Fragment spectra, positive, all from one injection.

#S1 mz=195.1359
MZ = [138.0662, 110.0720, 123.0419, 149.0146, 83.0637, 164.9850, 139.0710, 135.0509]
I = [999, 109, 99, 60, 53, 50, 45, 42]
Small ions: 138.0662 C6H8N3O+, 110.0720 C5H8N3+. Eluted at 3.6 min.

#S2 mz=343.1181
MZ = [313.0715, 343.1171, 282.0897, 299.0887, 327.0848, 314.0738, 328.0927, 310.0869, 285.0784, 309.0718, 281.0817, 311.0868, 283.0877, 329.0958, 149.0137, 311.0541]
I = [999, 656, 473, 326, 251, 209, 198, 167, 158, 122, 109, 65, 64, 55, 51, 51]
Tentatively 6-Demethoxytangeretin, COc1ccc(-c2cc(=O)c3c(OC)cc(OC)c(OC)c3o2)cc1 or a related isomer (C19H18O6, [M+H]+). This ion alone may not settle the call. Estimated probability 0.52. Eluted at 5.8 min.
Fragment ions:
- 343.1171 C19H19O6+ precursor
- 313.0715 C17H13O6+ (C2H6 lost)
- 282.0897 C17H14O4+•
- 281.0817 C17H13O4+ (C2H6O2 lost)

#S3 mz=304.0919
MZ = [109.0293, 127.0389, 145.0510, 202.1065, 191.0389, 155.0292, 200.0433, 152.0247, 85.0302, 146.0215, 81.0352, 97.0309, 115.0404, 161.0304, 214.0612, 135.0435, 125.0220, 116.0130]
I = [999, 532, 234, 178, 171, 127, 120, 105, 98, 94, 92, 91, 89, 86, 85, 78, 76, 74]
Small ions: 145.0510 C7H5N4+, 127.0389 C6H7O3+, 109.0293 C6H5O2+. Eluted at 0.5 min.

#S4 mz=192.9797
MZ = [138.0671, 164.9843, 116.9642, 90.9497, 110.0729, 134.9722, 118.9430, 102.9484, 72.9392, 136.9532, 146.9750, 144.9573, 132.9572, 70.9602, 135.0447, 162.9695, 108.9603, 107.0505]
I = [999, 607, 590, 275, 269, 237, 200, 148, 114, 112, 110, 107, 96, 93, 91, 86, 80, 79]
Likely inorganic or metal-containing ion. Estimated probability 0.80. Eluted at 13.9 min.

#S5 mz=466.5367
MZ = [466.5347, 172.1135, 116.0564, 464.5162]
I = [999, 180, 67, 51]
Ion formula probably C32H68N+. This scan alone may not settle the call. Eluted at 9.7 min.

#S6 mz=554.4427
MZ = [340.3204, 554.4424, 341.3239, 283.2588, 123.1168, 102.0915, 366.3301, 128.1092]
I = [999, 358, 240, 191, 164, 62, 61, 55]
Small ions: 123.1168 C9H15+, 102.0915 C5H12NO+. Eluted at 8.4 min.

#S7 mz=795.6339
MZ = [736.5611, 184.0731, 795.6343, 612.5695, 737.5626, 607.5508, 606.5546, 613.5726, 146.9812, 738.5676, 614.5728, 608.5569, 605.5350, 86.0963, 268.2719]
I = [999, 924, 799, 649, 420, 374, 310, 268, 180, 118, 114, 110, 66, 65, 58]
Ion formula probably C44H89N2NaO6P+. Estimated probability 0.90. Eluted at 13.2 min.
Fragment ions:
- 795.6343 C44H89N2NaO6P+ precursor
- 736.5611 C41H80NNaO6P+ (C3H9N lost)
- 612.5695 C39H75NNaO2+
- 86.0963 C5H12N+

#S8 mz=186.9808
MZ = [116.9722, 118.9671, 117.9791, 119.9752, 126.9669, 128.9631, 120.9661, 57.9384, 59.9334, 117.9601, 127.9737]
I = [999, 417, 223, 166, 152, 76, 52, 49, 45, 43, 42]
Likely inorganic or metal-containing ion. Estimated probability 0.80. Eluted at 11.6 min.

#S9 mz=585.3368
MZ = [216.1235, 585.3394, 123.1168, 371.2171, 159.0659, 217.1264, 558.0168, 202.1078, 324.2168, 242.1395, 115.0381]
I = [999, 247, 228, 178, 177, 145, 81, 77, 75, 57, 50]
Small ions: 159.0659 C7H11O4+, 123.1168 C9H15+. Eluted at 5.7 min.

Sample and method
Source given for the study: food metagenome
MS platform: maXis
Study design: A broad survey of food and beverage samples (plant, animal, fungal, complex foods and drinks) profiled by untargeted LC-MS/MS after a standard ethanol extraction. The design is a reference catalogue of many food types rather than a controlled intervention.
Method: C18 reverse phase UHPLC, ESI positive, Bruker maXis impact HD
Material: beverage
Food category: beverage_nonalcoholic
Setting: liquid
Extract: ethanol-water (9:1)
Data set: GFOP - Food - Beverage - Data set 1
Tags: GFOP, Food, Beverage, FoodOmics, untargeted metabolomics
